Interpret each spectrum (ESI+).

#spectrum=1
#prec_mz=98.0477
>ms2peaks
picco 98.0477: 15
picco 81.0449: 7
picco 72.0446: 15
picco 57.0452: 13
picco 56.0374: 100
Mass differences fit C2H2O to 56.0374. RT = 17.1 min

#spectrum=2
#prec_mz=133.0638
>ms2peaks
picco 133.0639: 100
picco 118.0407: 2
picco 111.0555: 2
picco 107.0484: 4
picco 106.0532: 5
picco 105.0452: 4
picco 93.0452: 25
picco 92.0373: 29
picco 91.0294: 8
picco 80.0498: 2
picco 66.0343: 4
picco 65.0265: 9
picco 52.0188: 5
Mass differences fit HCN to 106.0532. RT = 17.1 min

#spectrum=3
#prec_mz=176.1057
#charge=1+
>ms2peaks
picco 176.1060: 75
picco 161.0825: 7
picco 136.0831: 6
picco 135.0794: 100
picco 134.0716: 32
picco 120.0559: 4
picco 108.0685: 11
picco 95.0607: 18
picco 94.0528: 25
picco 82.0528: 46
Unassigned. RT = 17.1 min

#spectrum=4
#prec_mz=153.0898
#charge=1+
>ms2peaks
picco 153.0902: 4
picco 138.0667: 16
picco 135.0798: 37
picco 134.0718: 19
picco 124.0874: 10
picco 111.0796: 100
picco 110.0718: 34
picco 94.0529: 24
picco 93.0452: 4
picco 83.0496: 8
Mass differences fit H2O to 135.0798, C2H2O to 111.0796. RT = 17.1 min

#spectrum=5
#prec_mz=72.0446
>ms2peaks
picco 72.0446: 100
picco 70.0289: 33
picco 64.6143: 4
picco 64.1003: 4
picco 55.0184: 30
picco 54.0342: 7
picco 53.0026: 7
Composition C3H6NO+; not identified further. RT = 17.1 min

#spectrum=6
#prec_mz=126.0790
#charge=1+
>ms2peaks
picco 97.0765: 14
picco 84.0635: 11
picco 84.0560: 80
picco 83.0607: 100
No confident match or formula. RT = 17.1 min

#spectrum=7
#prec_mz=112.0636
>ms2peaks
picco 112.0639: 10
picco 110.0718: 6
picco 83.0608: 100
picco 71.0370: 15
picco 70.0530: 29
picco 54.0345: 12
Mass differences fit C2H2O to 70.0530. RT = 17.1 min

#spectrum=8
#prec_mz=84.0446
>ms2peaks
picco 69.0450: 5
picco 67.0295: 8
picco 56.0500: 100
Tentative composition C4H6NO+. RT = 17.1 min.
Assigned peaks: m/z 56.0500 C3H6N+ (CO lost)

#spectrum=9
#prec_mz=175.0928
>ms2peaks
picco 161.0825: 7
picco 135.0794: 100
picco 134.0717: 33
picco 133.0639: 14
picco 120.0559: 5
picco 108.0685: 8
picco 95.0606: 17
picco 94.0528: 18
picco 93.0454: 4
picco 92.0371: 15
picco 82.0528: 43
Unassigned. RT = 17.1 min

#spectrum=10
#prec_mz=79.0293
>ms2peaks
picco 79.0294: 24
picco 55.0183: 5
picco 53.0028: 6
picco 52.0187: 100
C4H3N2+; most likely C4H2N2 as [M+H]+. No structure assigned. RT = 17.1 min.
Assigned peaks: m/z 52.0187 C3H2N+ (HCN lost) | m/z 79.0294 precursor

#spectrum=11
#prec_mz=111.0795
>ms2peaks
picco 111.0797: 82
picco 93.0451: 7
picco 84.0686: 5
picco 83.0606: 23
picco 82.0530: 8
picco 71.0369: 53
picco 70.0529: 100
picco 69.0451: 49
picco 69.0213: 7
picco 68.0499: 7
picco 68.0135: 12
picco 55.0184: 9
Not annotated. RT = 17.1 min

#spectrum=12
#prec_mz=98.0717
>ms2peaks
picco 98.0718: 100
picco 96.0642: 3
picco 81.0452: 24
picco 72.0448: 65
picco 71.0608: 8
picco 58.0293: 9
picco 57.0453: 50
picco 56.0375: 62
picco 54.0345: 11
Composition C4H8N3+; not identified further. RT = 17.1 min.
Assigned peaks: m/z 54.0345 C3H4N+ (CH4N2 lost) | m/z 57.0453 C2H5N2+ (C2H3N lost) | m/z 71.0608 C3H7N2+ (HCN lost) | m/z 81.0452 C4H5N2+ (NH3 lost) | m/z 98.0718 precursor

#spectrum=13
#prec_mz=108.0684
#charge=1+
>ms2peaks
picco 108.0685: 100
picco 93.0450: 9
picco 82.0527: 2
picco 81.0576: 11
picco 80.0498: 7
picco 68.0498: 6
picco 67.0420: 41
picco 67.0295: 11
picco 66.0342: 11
Mass differences fit HCN to 81.0576. RT = 17.0 min

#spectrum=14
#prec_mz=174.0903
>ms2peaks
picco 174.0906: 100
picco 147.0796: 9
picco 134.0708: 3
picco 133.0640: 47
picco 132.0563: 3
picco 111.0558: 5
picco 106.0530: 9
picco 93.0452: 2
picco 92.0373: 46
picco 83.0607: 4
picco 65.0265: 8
Mass differences fit HCN to 147.0796. RT = 17.1 min

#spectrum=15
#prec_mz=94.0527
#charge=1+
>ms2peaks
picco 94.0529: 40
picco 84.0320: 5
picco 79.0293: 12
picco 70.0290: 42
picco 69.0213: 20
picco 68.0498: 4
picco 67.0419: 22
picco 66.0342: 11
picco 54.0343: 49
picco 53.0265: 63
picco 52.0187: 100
Mass differences fit HCN to 67.0419. RT = 17.1 min

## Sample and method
Sample metadata: method: positive mode, data-dependent MS2, Q Exactive; run type: pooled QC
Data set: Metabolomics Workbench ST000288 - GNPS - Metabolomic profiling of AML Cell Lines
Tags: Metabolomics Workbench, ST000288, In vitro study
MassIVE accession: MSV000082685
